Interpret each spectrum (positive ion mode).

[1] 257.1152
m/z = 83.0497 height = 65 annotation = C5H7O+, m/z = 89.0602 height = 97 annotation = C4H9O2+, m/z = 93.0707 height = 62 annotation = C7H9+, m/z = 95.0497 height = 66 annotation = C6H7O+, m/z = 95.0861 height = 60 annotation = C7H11+, m/z = 97.0654 height = 56 annotation = C6H9O+,
m/z = 99.0447 height = 77 annotation = C5H7O2+, m/z = 100.0762 height = 69, m/z = 107.0264 height = 79 annotation = C4H8ClO+, m/z = 107.0861 height = 82 annotation = C8H11+, m/z = 109.0656 height = 99 annotation = C7H9O+, m/z = 111.0813 height = 78 annotation = C7H11O+,
m/z = 121.1017 height = 65 annotation = C9H13+, m/z = 123.0808 height = 99 annotation = C8H11O+, m/z = 133.1014 height = 89, m/z = 135.0805 height = 68 annotation = C9H11O+, m/z = 137.0599 height = 99, m/z = 137.0964 height = 57 annotation = C9H13O+,
m/z = 151.0758 height = 67, m/z = 161.0963 height = 77, m/z = 165.0904 height = 100, m/z = 179.1068 height = 98, m/z = 193.1226 height = 72, m/z = 197.0699 height = 83,
m/z = 198.0223 height = 66, m/z = 221.1180 height = 70, m/z = 225.1248 height = 79, m/z = 239.1259 height = 97
Ion formula probably C10H22ClO5+. Another ion of the same compound would help confirm this. Confidence 0.74. Observed at 248 s.

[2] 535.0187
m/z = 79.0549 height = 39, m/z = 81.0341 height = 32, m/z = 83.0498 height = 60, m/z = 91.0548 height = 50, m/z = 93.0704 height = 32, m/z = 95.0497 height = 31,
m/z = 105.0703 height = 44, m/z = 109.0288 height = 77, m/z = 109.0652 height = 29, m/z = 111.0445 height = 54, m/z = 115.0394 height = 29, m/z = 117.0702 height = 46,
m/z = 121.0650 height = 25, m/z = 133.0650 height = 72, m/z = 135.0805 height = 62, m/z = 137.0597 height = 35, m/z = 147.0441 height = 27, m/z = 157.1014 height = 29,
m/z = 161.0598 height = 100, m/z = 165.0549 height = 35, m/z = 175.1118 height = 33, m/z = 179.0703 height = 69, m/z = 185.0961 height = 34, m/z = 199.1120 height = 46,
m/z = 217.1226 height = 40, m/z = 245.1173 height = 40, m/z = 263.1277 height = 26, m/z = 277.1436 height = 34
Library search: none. Ranked ion formulas (unconfirmed): C22H17O12P2+ 0.23. By mass alone: 157.1014 C12H13+, 135.0805 C9H11O+, 121.0650 C8H9O+, 117.0702 C9H9+, 115.0394 C5H7O3+, 111.0445 C6H7O2+, 109.0652 C7H9O+, 109.0288 C6H5O2+, 105.0703 C8H9+, 95.0497 C6H7O+, 93.0704 C7H9+, 91.0548 C7H7+, 83.0498 C5H7O+, 81.0341 C5H5O+. Commonly read as 91.0548 (benzyl or tropylium), though other structures fit. Observed at 248 s.

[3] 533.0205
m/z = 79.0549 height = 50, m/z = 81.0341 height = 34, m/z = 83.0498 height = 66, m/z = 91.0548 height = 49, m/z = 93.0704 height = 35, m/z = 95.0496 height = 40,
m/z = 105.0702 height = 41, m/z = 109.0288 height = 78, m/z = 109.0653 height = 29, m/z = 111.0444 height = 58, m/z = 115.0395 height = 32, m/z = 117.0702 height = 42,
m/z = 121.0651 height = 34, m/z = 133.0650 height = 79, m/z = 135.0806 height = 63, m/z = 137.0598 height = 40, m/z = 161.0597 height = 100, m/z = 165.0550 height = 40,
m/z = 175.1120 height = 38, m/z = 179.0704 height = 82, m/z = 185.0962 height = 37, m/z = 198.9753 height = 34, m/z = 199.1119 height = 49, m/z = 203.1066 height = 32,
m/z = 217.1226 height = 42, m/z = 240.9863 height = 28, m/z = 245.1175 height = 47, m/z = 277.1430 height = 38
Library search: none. Ranked ion formulas (unconfirmed): C25H19BrNaO7+ 0.21. By mass alone: 135.0806 C9H11O+, 121.0651 C8H9O+, 117.0702 C9H9+, 115.0395 C5H7O3+, 111.0444 C6H7O2+, 109.0653 C7H9O+, 109.0288 C6H5O2+, 105.0702 C8H9+, 95.0496 C6H7O+, 93.0704 C7H9+, 91.0548 C7H7+, 83.0498 C5H7O+, 81.0341 C5H5O+, 79.0549 C6H7+. Commonly read as 91.0548 (benzyl or tropylium), though other structures fit. Observed at 249 s.

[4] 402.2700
m/z = 87.0446 height = 4 annotation = C4H7O2+, m/z = 89.0603 height = 77 annotation = C4H9O2+, m/z = 103.0758 height = 100 annotation = C5H11O2+ from *CCOCCOC, m/z = 133.0861 height = 59, m/z = 147.1017 height = 35 annotation = C7H15O3+ from *CCOCCOCCOC, m/z = 177.1123 height = 13 annotation = C8H17O4+,
m/z = 304.2632 height = 5, m/z = 352.1687 height = 6, m/z = 384.1933 height = 13, m/z = 385.2432 height = 21 annotation = C17H37O9+
[M+NH4]+ of C17H36O9, probably COCCOCCOCCOCCOCCOCCOCCOCCO. Class: Organooxygen compounds. Confidence 0.75. Observed at 250 s.
Chance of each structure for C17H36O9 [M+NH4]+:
COCCOCCOCCOCCOCCOCCOCCOCCO 75%
other 25%

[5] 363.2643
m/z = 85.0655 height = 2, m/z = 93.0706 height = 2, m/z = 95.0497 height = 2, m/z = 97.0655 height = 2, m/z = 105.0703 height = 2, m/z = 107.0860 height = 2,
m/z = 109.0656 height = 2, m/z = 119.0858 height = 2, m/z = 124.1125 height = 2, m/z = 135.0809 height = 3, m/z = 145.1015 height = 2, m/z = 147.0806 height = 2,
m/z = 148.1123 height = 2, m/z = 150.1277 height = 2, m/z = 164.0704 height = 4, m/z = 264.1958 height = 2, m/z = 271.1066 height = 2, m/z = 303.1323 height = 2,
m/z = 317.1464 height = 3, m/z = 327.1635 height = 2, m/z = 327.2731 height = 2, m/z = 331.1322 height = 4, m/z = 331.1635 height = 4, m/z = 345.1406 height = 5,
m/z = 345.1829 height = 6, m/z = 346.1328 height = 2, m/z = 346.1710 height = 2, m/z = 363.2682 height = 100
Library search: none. No confident formula. By mass alone: 150.1277 C10H16N+, 148.1123 C10H14N+, 145.1015 C11H13+, 135.0809 C9H11O+, 124.1125 C8H14N+, 119.0858 C9H11+, 109.0656 C7H9O+, 107.0860 C8H11+, 105.0703 C8H9+, 97.0655 C6H9O+, 95.0497 C6H7O+, 93.0706 C7H9+, 85.0655 C5H9O+. Observed at 253 s.

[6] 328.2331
m/z = 89.0603 height = 92 annotation = C4H9O2+, m/z = 117.0913 height = 100 annotation = C6H13O2+ from *CCOCCOCC, m/z = 133.0861 height = 57, m/z = 161.1174 height = 18 annotation = C8H17O3+ from *CCOCCOCCOCC, m/z = 177.1124 height = 12 annotation = C8H17O4+, m/z = 229.1222 height = 4,
m/z = 247.1326 height = 6, m/z = 275.1275 height = 7, m/z = 293.1378 height = 12, m/z = 311.1496 height = 9, m/z = 311.2064 height = 42 annotation = C14H31O7+
[M+NH4]+ of C14H30O7, probably CCOCCOCCOCCOCCOCCOCCO. Class: Organooxygen compounds. Confidence 0.71. Observed at 253 s.
Chance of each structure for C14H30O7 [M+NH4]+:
CCOCCOCCOCCOCCOCCOCCO 71%
other 29%

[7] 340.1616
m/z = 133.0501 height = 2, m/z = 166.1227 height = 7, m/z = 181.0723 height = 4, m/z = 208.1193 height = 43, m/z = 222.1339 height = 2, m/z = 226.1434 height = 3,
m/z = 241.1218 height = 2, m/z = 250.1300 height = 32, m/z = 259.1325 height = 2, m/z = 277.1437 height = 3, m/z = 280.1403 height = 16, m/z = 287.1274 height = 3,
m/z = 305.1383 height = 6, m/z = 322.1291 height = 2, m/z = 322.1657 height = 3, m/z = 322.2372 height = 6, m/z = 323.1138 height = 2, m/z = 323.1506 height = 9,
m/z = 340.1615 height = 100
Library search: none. No confident formula. Mass differences fit C2H4O2 to 280.1403, C5H8O4 to 208.1193. By mass alone: 166.1227 C10H16NO+. Observed at 254 s.

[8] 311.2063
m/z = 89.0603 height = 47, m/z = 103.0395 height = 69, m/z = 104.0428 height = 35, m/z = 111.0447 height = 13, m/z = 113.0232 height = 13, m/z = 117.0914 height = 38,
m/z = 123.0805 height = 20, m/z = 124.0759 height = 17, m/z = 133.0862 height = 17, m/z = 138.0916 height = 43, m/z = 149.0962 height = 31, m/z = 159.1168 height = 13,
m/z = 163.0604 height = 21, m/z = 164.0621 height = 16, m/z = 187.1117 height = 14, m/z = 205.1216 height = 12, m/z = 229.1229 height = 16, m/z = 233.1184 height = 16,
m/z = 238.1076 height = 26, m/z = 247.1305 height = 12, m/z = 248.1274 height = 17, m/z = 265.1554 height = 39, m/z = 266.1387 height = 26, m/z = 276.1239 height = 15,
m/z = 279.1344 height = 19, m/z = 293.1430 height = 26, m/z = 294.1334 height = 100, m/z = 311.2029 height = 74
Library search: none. No confident formula. By mass alone: 138.0916 C8H12NO+, 124.0759 C7H10NO+, 117.0914 C6H13O2+, 111.0447 C6H7O2+, 103.0395 C4H7O3+, 89.0603 C4H9O2+. Commonly read as 89.0603 (polyethylene glycol unit), though other structures fit. Observed at 257 s.

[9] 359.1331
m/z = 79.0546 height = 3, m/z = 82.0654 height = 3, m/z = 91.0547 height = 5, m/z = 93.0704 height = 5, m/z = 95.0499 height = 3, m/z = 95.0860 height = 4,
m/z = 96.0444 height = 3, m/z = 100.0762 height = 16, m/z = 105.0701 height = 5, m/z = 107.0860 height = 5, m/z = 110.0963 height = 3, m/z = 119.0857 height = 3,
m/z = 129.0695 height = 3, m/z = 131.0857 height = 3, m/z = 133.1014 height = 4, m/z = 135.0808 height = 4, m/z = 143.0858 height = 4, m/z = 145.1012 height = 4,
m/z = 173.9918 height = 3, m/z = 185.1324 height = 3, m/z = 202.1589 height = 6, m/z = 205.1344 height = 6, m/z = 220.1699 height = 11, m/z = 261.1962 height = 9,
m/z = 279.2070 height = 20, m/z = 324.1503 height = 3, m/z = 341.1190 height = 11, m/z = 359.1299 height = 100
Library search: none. No confident formula. By mass alone: 145.1012 C11H13+, 143.0858 C11H11+, 135.0808 C9H11O+, 131.0857 C10H11+, 119.0857 C9H11+, 110.0963 C7H12N+, 107.0860 C8H11+, 105.0701 C8H9+, 100.0762 C5H10NO+, 96.0444 C5H6NO+, 95.0860 C7H11+, 93.0704 C7H9+, 91.0547 C7H7+, 82.0654 C5H8N+, 79.0546 C6H7+. Commonly read as 91.0547 (benzyl or tropylium), though other structures fit. Observed at 257 s.

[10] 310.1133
m/z = 103.0395 height = 100 annotation = C4H7O3+, m/z = 113.0237 height = 20 annotation = C5H5O3+, m/z = 131.0341 height = 19 annotation = C5H7O4+, m/z = 149.0447 height = 7 annotation = C5H9O5+, m/z = 163.0603 height = 38 annotation = C6H11O5+
C11H20NO9+; most likely C11H16O9 as [M+NH4]+. No structure assigned. Confidence 0.87. Observed at 258 s.

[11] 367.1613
m/z = 162.1027 height = 8 annotation = C9H12N3+, m/z = 188.0821 height = 25 annotation = C10H10N3O+, m/z = 278.1504 height = 8 annotation = C14H20N3O3+, m/z = 322.1398 height = 100 annotation = C15H20N3O5+, m/z = 331.1566 height = 5, m/z = 332.1526 height = 4,
m/z = 335.1223 height = 7, m/z = 335.1604 height = 4, m/z = 349.1288 height = 6, m/z = 349.1776 height = 7, m/z = 350.1218 height = 4, m/z = 350.1655 height = 9,
m/z = 367.1608 height = 66 annotation = precursor
Ion formula probably C16H23N4O6+. This scan alone may not settle the call. Confidence 0.74. Observed at 259 s.

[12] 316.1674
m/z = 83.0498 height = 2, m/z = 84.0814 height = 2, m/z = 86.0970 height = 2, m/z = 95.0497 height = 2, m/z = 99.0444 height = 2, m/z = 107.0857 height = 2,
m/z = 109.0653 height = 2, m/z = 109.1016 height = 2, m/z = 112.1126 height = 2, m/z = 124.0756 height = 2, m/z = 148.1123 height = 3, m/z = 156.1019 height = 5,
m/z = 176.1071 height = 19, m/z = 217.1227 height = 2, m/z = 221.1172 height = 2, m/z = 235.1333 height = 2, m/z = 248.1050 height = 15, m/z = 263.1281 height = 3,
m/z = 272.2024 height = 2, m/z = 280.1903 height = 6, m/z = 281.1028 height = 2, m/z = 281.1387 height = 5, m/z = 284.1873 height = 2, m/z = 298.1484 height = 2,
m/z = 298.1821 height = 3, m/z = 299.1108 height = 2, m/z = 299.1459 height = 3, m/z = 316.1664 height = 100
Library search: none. No confident formula. Mass differences fit HCl to 280.1903, C5H8 to 248.1050. By mass alone: 156.1019 C8H14NO2+, 148.1123 C10H14N+, 124.0756 C7H10NO+, 112.1126 C7H14N+, 109.1016 C8H13+, 109.0653 C7H9O+, 107.0857 C8H11+, 99.0444 C5H7O2+, 95.0497 C6H7O+, 86.0970 C5H12N+, 84.0814 C5H10N+, 83.0498 C5H7O+. Observed at 261 s.

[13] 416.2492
m/z = 85.0290 height = 4 annotation = C4H5O2+, m/z = 87.0446 height = 10 annotation = C4H7O2+, m/z = 89.0603 height = 41 annotation = C4H9O2+, m/z = 117.0550 height = 100 annotation = C5H9O3+, m/z = 131.0707 height = 4 annotation = C6H11O3+, m/z = 133.0861 height = 34,
m/z = 161.0820 height = 10 annotation = C7H13O4+, m/z = 177.1126 height = 7 annotation = C8H17O4+, m/z = 363.1514 height = 6, m/z = 381.1551 height = 5, m/z = 399.1722 height = 4, m/z = 399.2328 height = 6,
m/z = 416.2545 height = 32 annotation = precursor
[M+NH4]+ of C17H34O10; a weak lead is COC(=O)COCCOCCOCCOCCOCCOCCOCCO or something close to it. Class: Carboxylic acids and derivatives. Confidence 0.52. Observed at 263 s.
Chance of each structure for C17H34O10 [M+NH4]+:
COC(=O)COCCOCCOCCOCCOCCOCCOCCO 38%
other 62%

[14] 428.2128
m/z = 83.0498 height = 12 annotation = C5H7O+, m/z = 85.0292 height = 16 annotation = C4H5O2+, m/z = 85.0653 height = 12 annotation = C5H9O+, m/z = 87.0446 height = 22 annotation = C4H7O2+, m/z = 97.0652 height = 13 annotation = C6H9O+, m/z = 99.0446 height = 40 annotation = C5H7O2+,
m/z = 101.0602 height = 100 annotation = C5H9O2+, m/z = 104.1074 height = 8, m/z = 111.0444 height = 14 annotation = C6H7O2+, m/z = 113.0604 height = 8 annotation = C6H9O2+, m/z = 125.0598 height = 20 annotation = C7H9O2+, m/z = 127.0395 height = 9 annotation = C6H7O3+,
m/z = 129.0913 height = 26 annotation = C7H13O2+, m/z = 143.0703 height = 13 annotation = C7H11O3+, m/z = 155.0338 height = 11 annotation = C7H7O4+, m/z = 157.0864 height = 13 annotation = C8H13O3+, m/z = 173.0447 height = 25 annotation = C7H9O5+, m/z = 175.0968 height = 11 annotation = C8H15O4+,
m/z = 184.0733 height = 10 annotation = C9H12O4+•, m/z = 329.1385 height = 16, m/z = 347.1488 height = 18, m/z = 357.1324 height = 9, m/z = 357.1708 height = 8, m/z = 365.1616 height = 12,
m/z = 375.1440 height = 26, m/z = 393.1539 height = 34, m/z = 410.1675 height = 10, m/z = 411.1661 height = 19
C17H34NO11+; most likely C17H30O11 as [M+NH4]+. No structure assigned. Confidence 0.90. Observed at 263 s.

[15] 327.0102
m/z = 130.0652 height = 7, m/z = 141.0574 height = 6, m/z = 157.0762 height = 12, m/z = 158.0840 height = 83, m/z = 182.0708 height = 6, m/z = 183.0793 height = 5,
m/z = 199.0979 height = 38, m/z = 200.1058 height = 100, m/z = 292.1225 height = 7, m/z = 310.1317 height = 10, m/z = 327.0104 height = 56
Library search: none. No confident formula. Observed at 264 s.

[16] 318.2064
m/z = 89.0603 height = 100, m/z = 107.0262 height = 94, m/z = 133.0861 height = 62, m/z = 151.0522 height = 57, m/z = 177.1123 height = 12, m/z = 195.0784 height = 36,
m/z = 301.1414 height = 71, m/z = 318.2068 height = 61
Ion formula probably C19H28NO3+. Another ion of the same compound would help confirm this. Much of the strong signal is not assigned to this ion. Observed at 266 s.

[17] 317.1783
m/z = 79.0549 height = 3 annotation = C6H7+, m/z = 81.0705 height = 13 annotation = C6H9+, m/z = 83.0861 height = 4 annotation = C6H11+, m/z = 91.0547 height = 2 annotation = C7H7+, m/z = 93.0704 height = 9 annotation = C7H9+, m/z = 95.0497 height = 4 annotation = C6H7O+,
m/z = 95.0861 height = 10 annotation = C7H11+, m/z = 101.0424 height = 2 annotation = C5H9S+, m/z = 105.0702 height = 3 annotation = C8H9+, m/z = 107.0859 height = 8 annotation = C8H11+, m/z = 109.0652 height = 2 annotation = C7H9O+, m/z = 109.1016 height = 3 annotation = C8H13+,
m/z = 119.0858 height = 2 annotation = C9H11+, m/z = 121.0651 height = 5 annotation = C8H9O+, m/z = 121.1014 height = 3 annotation = C9H13+, m/z = 123.1170 height = 6 annotation = C9H15+, m/z = 131.0858 height = 3 annotation = C10H11+, m/z = 135.0806 height = 4 annotation = C9H11O+,
m/z = 145.1015 height = 2 annotation = C11H13+, m/z = 153.0915 height = 2 annotation = C9H13O2+, m/z = 163.0752 height = 4 annotation = C10H11O2+, m/z = 173.1325 height = 7 annotation = C13H17+, m/z = 181.0861 height = 5 annotation = C10H13O3+, m/z = 229.0893 height = 4 annotation = C11H17O3S+,
m/z = 285.1245 height = 3, m/z = 299.1382 height = 3, m/z = 299.1721 height = 2, m/z = 317.1802 height = 100 annotation = precursor
Ion formula probably C16H29O4S+. Another ion of the same compound would help confirm this. Confidence 0.70. Observed at 267 s.

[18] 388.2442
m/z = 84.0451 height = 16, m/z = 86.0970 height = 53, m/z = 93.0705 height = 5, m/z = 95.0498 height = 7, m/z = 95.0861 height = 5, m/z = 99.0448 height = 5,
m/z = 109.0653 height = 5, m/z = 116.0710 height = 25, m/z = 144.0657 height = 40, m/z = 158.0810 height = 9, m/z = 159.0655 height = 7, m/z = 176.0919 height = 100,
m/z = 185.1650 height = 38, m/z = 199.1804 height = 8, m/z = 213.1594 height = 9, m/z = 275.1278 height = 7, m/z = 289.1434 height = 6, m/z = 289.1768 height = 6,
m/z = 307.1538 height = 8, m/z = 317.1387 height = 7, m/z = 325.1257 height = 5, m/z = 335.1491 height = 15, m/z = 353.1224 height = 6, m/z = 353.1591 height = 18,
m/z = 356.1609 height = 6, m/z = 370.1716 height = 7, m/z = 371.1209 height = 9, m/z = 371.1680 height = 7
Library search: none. Ranked ion formulas (unconfirmed): C18H34N3O6+ 0.45. Mass differences fit C8H13NO5 to 185.1650. By mass alone: 159.0655 C7H11O4+, 144.0657 C6H10NO3+, 116.0710 C5H10NO2+, 109.0653 C7H9O+, 95.0861 C7H11+, 95.0498 C6H7O+, 93.0705 C7H9+, 86.0970 C5H12N+, 84.0451 C4H6NO+. Commonly read as 86.0970 (leucine or isoleucine immonium), 84.0451 (glutamate or glutamine fragment), though other structures fit. Observed at 268 s.

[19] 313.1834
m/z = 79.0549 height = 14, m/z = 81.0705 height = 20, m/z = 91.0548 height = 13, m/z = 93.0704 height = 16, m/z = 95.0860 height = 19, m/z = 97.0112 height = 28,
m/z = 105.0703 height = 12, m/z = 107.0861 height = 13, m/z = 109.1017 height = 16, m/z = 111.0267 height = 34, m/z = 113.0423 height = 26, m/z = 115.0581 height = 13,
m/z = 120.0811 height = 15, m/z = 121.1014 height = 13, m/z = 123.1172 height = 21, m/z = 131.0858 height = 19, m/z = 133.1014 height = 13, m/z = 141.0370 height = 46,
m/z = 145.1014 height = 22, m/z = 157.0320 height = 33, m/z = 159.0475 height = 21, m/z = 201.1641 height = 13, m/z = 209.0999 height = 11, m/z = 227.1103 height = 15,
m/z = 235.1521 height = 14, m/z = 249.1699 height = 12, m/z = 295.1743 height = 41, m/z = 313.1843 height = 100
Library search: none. Ranked ion formulas (unconfirmed): C17H29O3S+ 0.88. Assuming C17H29O3S+: main product ions: 295.1743 C17H27O2S+, 235.1521 C15H23S+, 227.1103 C12H19O2S+, 209.0999 C12H17OS+, 201.1641 C15H21+, 159.0475 C7H11O2S+, 157.0320 C7H9O2S+, 145.1014 C11H13+, 141.0370 C7H9OS+, 131.0858 C10H11+, 123.1172 C9H15+, 121.1014 C9H13+, 115.0581 C6H11S+, 113.0423 C6H9S+, 111.0267 C6H7S+, 109.1017 C8H13+, 107.0861 C8H11+, 105.0703 C8H9+, 97.0112 C5H5S+, 95.0860 C7H11+, 93.0704 C7H9+, 91.0548 C7H7+, 81.0705 C6H9+, 79.0549 C6H7+. Mass differences fit H2O to 295.1743. Observed at 269 s.

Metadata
Source given for the study: environmental samples
MS platform: Q Exactive
Preparation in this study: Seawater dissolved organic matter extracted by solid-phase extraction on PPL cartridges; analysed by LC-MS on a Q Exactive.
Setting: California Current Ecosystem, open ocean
Material: seawater dissolved organic matter
Extract: solid-phase extraction, PPL cartridge
Title: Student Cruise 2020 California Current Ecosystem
